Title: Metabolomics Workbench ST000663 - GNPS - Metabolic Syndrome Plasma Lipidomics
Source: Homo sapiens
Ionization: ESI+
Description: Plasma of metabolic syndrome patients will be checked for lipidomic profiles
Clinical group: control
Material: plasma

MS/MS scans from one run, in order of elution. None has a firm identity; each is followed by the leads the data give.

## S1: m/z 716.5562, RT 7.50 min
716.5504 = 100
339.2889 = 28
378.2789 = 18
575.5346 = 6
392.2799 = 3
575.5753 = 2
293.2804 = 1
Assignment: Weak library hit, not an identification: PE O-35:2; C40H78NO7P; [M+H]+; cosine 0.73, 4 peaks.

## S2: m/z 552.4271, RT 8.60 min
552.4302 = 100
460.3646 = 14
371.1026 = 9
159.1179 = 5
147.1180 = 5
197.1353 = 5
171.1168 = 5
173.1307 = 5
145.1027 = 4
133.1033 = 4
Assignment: Low-mass fragments fit 171.1168 C13H15+.

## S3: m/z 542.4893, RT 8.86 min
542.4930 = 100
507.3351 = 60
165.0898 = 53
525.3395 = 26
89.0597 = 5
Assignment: Ion formula C36H64NO2+; adduct and structure open. A better scan would help confirm this.

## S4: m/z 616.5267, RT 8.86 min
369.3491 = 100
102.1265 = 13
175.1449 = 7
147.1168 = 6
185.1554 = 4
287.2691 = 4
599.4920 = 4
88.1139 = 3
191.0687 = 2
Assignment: Low-mass fragments fit 147.1168 C11H15+, 102.1265 C6H16N+.

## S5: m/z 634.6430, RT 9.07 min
634.6442 = 100 <C42H84NO2+ precursor>
616.6325 = 30
266.2840 = 26 <C18H36N+>
368.3882 = 10 <C24H50NO+>
284.2940 = 4 <C18H38NO+>
Assignment: Ion formula C42H84NO2+; adduct and structure open.

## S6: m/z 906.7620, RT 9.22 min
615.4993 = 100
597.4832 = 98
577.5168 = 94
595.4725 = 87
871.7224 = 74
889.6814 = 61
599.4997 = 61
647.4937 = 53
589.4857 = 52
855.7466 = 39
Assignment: Ion formula probably C55H104NO8+. A better scan would help confirm this.

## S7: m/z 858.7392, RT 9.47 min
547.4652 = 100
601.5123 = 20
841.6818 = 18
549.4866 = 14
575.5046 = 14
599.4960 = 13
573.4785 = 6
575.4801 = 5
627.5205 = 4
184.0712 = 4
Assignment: Ion formula probably C54H98NO6+. What was isolated is the M+2 isotope of that ion.

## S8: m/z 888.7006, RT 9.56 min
888.7027 = 100 <C57H94NO6+ precursor>
575.4969 = 17
871.6815 = 12 <C57H91O6+ (NH3 lost)>
543.4338 = 10
589.4841 = 9
871.7360 = 8
615.4934 = 6 <C39H67O5+>
577.5187 = 5 <C37H69O4+>
621.4888 = 5 <C41H65O4+>
649.5258 = 5 <C39H71NO6+•>
Assignment: Ion formula C57H94NO6+; adduct and structure open. Likely class: Glycerolipids.
